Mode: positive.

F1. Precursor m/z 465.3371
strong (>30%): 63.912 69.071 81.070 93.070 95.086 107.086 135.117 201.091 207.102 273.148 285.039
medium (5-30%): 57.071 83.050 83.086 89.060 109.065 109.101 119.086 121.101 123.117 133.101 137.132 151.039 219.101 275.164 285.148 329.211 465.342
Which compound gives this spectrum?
By mass alone: 137.132 C10H17+, 135.117 C10H15+, 123.117 C9H15+, 119.086 C9H11+, 109.101 C8H13+, 109.065 C7H9O+, 107.086 C8H11+, 95.086 C7H11+, 93.070 C7H9+, 89.060 C4H9O2+, 83.086 C6H11+, 83.050 C5H7O+, 81.070 C6H9+, 69.071 C5H9+. No confident formula. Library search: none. Eluted at 436 s.

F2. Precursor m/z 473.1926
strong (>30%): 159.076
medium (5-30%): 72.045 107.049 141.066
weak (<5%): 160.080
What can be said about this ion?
By mass alone: 159.076 C6H11N2O3+, 141.066 C6H9N2O2+, 107.049 C7H7O+, 72.045 C3H6NO+. No confident formula. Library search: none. Eluted at 436 s.

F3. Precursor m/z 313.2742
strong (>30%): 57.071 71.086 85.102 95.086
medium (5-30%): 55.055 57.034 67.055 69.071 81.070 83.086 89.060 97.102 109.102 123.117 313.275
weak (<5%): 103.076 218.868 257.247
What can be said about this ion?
By mass alone: 123.117 C9H15+, 109.102 C8H13+, 97.102 C7H13+, 95.086 C7H11+, 89.060 C4H9O2+, 85.102 C6H13+, 83.086 C6H11+, 81.070 C6H9+, 71.086 C5H11+, 69.071 C5H9+, 67.055 C5H7+. No confident formula. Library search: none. Eluted at 437 s.

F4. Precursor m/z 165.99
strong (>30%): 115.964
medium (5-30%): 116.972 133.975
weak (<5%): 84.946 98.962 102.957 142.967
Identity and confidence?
Likely inorganic or metal-containing ion. Eluted at 439 s.

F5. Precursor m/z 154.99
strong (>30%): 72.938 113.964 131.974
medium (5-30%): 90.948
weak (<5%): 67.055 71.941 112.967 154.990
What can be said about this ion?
Likely inorganic or metal-containing ion. Eluted at 440 s.

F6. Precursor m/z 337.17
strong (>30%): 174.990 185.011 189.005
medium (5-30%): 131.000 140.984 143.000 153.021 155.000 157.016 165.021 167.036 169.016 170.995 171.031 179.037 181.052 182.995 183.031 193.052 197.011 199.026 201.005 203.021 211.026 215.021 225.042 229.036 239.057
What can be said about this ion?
Likely nickel adduct ion: NiC15H35O2S+. Eluted at 440 s.

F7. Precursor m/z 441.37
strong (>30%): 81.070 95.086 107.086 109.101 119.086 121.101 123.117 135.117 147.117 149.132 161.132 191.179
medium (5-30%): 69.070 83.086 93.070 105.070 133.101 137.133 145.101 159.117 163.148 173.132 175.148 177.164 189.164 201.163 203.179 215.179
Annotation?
By mass alone: 173.132 C13H17+, 163.148 C12H19+, 161.132 C12H17+, 159.117 C12H15+, 149.132 C11H17+, 147.117 C11H15+, 145.101 C11H13+, 137.133 C10H17+, 135.117 C10H15+, 123.117 C9H15+, 119.086 C9H11+, 109.101 C8H13+, 107.086 C8H11+, 105.070 C8H9+, 95.086 C7H11+, 93.070 C7H9+, 83.086 C6H11+, 81.070 C6H9+, 69.070 C5H9+. No confident formula. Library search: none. Eluted at 440 s.

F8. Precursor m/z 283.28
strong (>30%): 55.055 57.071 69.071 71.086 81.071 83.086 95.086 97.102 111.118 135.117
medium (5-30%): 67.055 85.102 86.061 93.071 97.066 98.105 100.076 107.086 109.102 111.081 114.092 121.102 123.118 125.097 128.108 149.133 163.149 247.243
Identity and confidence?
No confident formula. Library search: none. Eluted at 443 s.

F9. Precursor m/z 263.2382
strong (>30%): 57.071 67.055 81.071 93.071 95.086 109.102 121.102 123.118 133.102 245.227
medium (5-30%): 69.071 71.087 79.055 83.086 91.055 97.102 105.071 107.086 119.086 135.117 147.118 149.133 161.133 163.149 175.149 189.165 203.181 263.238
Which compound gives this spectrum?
By mass alone: 135.117 C10H15+, 91.055 C7H7+. No confident formula. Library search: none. Eluted at 443 s.

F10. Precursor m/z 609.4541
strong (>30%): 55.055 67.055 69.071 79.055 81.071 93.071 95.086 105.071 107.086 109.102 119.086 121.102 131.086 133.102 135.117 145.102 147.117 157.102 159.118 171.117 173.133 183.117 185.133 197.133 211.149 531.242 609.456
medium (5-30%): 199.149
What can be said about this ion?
By mass alone: 173.133 C13H17+, 171.117 C13H15+, 159.118 C12H15+, 157.102 C12H13+, 147.117 C11H15+, 145.102 C11H13+, 135.117 C10H15+, 131.086 C10H11+, 119.086 C9H11+, 109.102 C8H13+, 107.086 C8H11+, 95.086 C7H11+, 93.071 C7H9+. No confident formula. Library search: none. Eluted at 445 s.

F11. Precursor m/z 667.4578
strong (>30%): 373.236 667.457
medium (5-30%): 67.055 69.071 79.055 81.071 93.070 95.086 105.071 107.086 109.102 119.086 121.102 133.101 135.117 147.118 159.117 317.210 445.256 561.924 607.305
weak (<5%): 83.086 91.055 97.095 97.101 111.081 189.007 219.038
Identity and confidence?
By mass alone: 159.117 C12H15+, 147.118 C11H15+, 135.117 C10H15+, 119.086 C9H11+, 111.081 C7H11O+, 109.102 C8H13+, 107.086 C8H11+, 97.101 C7H13+, 95.086 C7H11+, 93.070 C7H9+, 91.055 C7H7+. No confident formula. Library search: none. Eluted at 445 s.

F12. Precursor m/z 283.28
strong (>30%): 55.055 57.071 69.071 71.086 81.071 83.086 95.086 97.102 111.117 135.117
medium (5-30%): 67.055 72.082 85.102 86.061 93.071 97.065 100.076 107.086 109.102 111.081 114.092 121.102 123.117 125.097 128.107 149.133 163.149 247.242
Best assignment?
By mass alone: 83.086 C6H11+. No confident formula. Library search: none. Eluted at 446 s.

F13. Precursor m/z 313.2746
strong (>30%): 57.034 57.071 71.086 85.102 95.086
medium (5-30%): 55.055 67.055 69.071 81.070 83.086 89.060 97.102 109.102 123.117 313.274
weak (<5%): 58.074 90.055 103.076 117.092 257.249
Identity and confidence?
By mass alone: 123.117 C9H15+, 109.102 C8H13+, 97.102 C7H13+, 95.086 C7H11+, 89.060 C4H9O2+, 85.102 C6H13+, 81.070 C6H9+, 71.086 C5H11+. No confident formula. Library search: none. Eluted at 447 s.

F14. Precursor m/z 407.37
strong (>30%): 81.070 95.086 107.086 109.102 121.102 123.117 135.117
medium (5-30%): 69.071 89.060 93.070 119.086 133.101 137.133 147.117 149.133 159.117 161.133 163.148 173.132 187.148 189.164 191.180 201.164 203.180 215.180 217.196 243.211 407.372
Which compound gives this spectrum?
By mass alone: 173.132 C13H17+, 163.148 C12H19+, 161.133 C12H17+, 159.117 C12H15+, 149.133 C11H17+, 147.117 C11H15+, 137.133 C10H17+, 135.117 C10H15+, 123.117 C9H15+, 119.086 C9H11+, 109.102 C8H13+, 107.086 C8H11+, 95.086 C7H11+, 93.070 C7H9+, 89.060 C4H9O2+, 81.070 C6H9+, 69.071 C5H9+. No confident formula. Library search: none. Eluted at 448 s.

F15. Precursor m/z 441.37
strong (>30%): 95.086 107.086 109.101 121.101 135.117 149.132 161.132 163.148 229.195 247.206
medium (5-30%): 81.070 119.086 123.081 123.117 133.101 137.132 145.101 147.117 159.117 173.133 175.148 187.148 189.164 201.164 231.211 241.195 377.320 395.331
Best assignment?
By mass alone: 173.133 C13H17+, 163.148 C12H19+, 161.132 C12H17+, 159.117 C12H15+, 149.132 C11H17+, 147.117 C11H15+, 145.101 C11H13+, 137.132 C10H17+, 135.117 C10H15+, 123.117 C9H15+, 123.081 C8H11O+, 119.086 C9H11+, 109.101 C8H13+, 107.086 C8H11+, 95.086 C7H11+, 81.070 C6H9+. No confident formula. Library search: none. Eluted at 448 s.

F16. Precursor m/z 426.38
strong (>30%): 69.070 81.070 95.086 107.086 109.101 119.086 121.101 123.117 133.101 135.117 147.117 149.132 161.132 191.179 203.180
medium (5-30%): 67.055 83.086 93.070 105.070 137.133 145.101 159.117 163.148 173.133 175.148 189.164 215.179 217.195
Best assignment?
By mass alone: 173.133 C13H17+, 163.148 C12H19+, 161.132 C12H17+, 159.117 C12H15+, 149.132 C11H17+, 147.117 C11H15+, 145.101 C11H13+, 137.133 C10H17+, 135.117 C10H15+, 123.117 C9H15+, 119.086 C9H11+, 109.101 C8H13+, 107.086 C8H11+, 105.070 C8H9+, 95.086 C7H11+, 93.070 C7H9+, 83.086 C6H11+, 81.070 C6H9+, 69.070 C5H9+, 67.055 C5H7+. No confident formula. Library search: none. Eluted at 448 s.

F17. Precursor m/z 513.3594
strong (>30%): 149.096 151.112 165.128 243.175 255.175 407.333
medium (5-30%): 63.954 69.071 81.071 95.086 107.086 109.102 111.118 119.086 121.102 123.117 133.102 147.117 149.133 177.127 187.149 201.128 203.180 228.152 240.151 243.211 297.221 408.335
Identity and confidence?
By mass alone: 165.128 C11H17O+, 151.112 C10H15O+, 149.133 C11H17+, 149.096 C10H13O+, 147.117 C11H15+, 123.117 C9H15+, 119.086 C9H11+, 111.118 C8H15+, 109.102 C8H13+, 107.086 C8H11+, 95.086 C7H11+. No confident formula. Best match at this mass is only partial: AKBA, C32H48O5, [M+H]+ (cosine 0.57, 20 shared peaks). Eluted at 449 s.

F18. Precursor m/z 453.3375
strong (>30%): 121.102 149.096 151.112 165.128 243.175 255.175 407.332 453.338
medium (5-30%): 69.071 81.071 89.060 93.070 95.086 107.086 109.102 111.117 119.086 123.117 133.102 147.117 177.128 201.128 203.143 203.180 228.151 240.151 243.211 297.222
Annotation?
By mass alone: 165.128 C11H17O+, 151.112 C10H15O+, 149.096 C10H13O+, 147.117 C11H15+, 123.117 C9H15+, 119.086 C9H11+, 111.117 C8H15+, 109.102 C8H13+, 107.086 C8H11+, 95.086 C7H11+, 93.070 C7H9+, 89.060 C4H9O2+. No confident formula. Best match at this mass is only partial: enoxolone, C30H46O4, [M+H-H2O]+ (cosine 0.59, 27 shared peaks). Eluted at 449 s.

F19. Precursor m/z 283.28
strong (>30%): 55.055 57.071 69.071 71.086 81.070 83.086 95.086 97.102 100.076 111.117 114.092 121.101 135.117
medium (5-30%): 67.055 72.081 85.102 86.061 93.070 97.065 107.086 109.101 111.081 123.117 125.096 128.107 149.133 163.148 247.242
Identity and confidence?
By mass alone: 83.086 C6H11+, 81.070 C6H9+, 72.081 C4H10N+, 71.086 C5H11+, 69.071 C5H9+, 67.055 C5H7+. No confident formula. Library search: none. Eluted at 449 s.

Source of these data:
Organism or sample type: Euphorbiaceae
Acquired on: Q-Exactive Plus
Study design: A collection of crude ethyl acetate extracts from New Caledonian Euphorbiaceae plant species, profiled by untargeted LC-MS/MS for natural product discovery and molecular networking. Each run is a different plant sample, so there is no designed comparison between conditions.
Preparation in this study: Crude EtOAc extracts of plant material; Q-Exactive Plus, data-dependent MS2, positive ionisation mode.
Extract: ethyl acetate
Method: Q-Exactive Plus, ddMS2, positive mode
Material: plant crude extract
Setting: New Caledonia
Title: New Caledonian Euphorbiaceae part1
